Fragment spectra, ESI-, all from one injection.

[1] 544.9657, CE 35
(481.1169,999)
Reads as inorganic or metal-containing ion. This scan alone may not settle the call. Confidence 0.78. tR 6043 s.

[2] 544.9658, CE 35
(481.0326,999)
Reads as inorganic or metal-containing ion. This scan alone may not settle the call. Confidence 0.78. tR 6045 s.

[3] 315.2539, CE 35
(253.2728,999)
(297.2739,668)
Best ion formula, uncertain: C18H35O4-. Some main peaks are unassigned, so the spectrum may be mixed. tR 6067 s.

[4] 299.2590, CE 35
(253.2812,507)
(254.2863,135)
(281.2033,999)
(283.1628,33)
Ion formula C18H35O3-; adduct and structure open. Some main peaks are unassigned, so the spectrum may be mixed. tR 6067 s.

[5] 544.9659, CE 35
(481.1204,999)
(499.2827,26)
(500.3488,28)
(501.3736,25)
Reads as inorganic or metal-containing ion. This scan alone may not settle the call. Confidence 0.78. tR 6069 s.

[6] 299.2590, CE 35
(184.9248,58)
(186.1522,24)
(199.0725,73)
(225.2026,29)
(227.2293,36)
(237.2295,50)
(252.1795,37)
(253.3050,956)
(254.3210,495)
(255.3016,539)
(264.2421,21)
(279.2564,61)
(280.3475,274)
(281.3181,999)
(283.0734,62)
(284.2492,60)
Best ion formula, uncertain: C18H35O3-. Some main peaks are unassigned, so the spectrum may be mixed. tR 6090 s.

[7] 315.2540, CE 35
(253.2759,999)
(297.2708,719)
Best ion formula, uncertain: C18H35O4-. This scan alone may not settle the call. Some main peaks are unassigned, so the spectrum may be mixed. tR 6092 s.

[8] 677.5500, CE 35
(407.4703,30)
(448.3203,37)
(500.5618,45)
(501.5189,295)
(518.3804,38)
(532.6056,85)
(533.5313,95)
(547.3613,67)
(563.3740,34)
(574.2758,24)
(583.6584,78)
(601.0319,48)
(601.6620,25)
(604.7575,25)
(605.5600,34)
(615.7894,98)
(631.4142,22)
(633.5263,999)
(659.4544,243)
Tentative formulas, best first: C45H73O4- (23% of fragment height). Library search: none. The spectrum may be mixed. tR 6103 s.

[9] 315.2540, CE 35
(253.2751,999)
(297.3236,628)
Best ion formula, uncertain: C18H35O4-. Some main peaks are unassigned, so the spectrum may be mixed. tR 6117 s.

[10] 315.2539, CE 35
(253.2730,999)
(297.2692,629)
Best ion formula, uncertain: C18H35O4-. Some main peaks are unassigned, so the spectrum may be mixed. tR 6119 s.

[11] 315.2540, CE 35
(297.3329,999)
Best ion formula, uncertain: C18H35O4-. Some main peaks are unassigned, so the spectrum may be mixed. tR 6122 s.

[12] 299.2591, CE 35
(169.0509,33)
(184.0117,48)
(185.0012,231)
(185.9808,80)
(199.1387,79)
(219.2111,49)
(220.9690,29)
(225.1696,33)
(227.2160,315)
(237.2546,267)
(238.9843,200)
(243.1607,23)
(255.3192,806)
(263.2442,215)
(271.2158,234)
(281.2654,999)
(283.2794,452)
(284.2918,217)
Best ion formula, uncertain: C18H35O3-. Some main peaks are unassigned, so the spectrum may be mixed. tR 6147 s.

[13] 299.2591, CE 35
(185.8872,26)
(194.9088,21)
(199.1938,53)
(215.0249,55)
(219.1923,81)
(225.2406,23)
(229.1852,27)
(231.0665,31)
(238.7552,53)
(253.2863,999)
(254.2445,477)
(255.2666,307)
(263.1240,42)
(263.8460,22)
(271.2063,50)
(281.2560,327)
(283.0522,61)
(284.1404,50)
Best ion formula, uncertain: C18H35O3-. Some main peaks are unassigned, so the spectrum may be mixed. tR 6172 s.

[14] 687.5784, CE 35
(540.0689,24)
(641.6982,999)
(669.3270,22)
Reads as inorganic or metal-containing ion. Confidence 0.65. tR 6195 s.

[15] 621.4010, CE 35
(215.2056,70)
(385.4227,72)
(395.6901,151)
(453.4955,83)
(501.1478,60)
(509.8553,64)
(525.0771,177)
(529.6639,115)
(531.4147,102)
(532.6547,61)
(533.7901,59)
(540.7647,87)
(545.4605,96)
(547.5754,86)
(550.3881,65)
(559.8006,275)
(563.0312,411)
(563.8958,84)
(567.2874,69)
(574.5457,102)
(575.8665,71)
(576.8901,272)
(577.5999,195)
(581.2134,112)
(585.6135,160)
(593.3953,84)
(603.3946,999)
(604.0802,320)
Best ion formula, uncertain: C35H57O9-. Some main peaks are unassigned, so the spectrum may be mixed. tR 6206 s.

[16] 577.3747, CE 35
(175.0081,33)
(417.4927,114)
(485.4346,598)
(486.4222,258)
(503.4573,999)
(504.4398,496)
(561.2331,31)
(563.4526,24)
Best ion formula, uncertain: C33H53O8-. This scan alone may not settle the call. Some main peaks are unassigned, so the spectrum may be mixed. tR 6262 s.

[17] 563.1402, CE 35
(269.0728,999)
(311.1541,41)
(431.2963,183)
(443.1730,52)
Tentative formulas, best first: C34H22F3N2OS- (68% of fragment height). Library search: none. tR 6310 s.

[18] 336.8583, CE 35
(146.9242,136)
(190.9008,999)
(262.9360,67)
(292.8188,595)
Reads as inorganic or metal-containing ion. Confidence 0.65. tR 6312 s.

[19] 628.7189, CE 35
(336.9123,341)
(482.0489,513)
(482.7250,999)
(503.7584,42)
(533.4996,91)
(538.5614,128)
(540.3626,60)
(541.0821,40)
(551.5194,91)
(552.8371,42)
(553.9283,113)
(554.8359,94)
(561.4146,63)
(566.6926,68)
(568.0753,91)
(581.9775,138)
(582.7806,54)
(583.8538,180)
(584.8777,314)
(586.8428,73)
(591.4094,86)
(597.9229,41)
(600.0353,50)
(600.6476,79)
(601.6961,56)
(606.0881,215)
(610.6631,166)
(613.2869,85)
Reads as inorganic or metal-containing ion. Confidence 0.65. tR 6318 s.

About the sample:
Listed for the study as a whole: Petroselinum crispum, blank sample
Instrument: LTQ-FT (Thermo Fisher Scientific)
Sample: cultivar: Paramount; tissue: root; treatment: cultivation shelf grown
Dataset: LC-MS analysis of parsley
